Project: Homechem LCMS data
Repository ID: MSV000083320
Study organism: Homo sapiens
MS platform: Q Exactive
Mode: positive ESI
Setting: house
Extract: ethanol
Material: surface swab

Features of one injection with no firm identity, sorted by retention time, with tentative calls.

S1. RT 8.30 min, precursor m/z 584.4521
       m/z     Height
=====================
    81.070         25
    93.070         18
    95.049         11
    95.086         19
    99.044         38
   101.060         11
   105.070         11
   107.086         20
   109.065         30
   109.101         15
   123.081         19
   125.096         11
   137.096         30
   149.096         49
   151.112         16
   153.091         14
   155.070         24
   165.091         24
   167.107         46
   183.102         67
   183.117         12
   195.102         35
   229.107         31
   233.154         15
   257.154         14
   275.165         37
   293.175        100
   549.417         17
Ion formula probably C33H62NO7+.
Assigned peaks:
  549.417 = C33H57O6+ loss of H2O + NH3
  293.175 = C17H25O4+
  275.165 = C17H23O3+
  257.154 = C17H21O2+
  233.154 = C15H21O2+
  229.107 = C11H17O5+
  195.102 = C11H15O3+
  183.117 = C14H15+
  183.102 = C10H15O3+
  167.107 = C10H15O2+
  165.091 = C10H13O2+
  155.070 = C8H11O3+
  153.091 = C9H13O2+
  151.112 = C10H15O+
  137.096 = C9H13O+
  109.101 = C8H13+
  109.065 = C7H9O+
  107.086 = C8H11+
  105.070 = C8H9+
  101.060 = C5H9O2+
  99.044 = C5H7O2+
  95.086 = C7H11+
  95.049 = C6H7O+
  93.070 = C7H9+
  81.070 = C6H9+

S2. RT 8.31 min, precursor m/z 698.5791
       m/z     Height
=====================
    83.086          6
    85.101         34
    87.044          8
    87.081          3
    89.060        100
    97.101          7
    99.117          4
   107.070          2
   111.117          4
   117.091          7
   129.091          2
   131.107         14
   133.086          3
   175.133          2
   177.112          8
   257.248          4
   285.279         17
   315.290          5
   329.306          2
Likely formula C37H76O10 ([M+NH4]+, ion C37H80NO10+). Class: Organooxygen compounds.
Assigned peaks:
  315.290 = C19H39O3+
  285.279 = C18H37O2+
  257.248 = C16H33O2+
  131.107 = C7H15O2+
  117.091 = C6H13O2+
  111.117 = C8H15+
  97.101 = C7H13+
  87.044 = C4H7O2+
  85.101 = C6H13+
  83.086 = C6H11+
Candidates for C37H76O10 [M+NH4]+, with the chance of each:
  CCCCCCCCCCCCCCOCC(C)OCC(C)OCC(C)OCC(C)OCC(C)OCCOCCOCCOCCO: 0.10
  none of these: 0.90

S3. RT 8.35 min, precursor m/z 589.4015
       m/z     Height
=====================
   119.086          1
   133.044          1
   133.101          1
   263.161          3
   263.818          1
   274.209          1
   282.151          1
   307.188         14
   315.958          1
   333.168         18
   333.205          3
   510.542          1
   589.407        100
Low-mass fragments fit 119.086 C9H11+. No formula scored well. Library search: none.
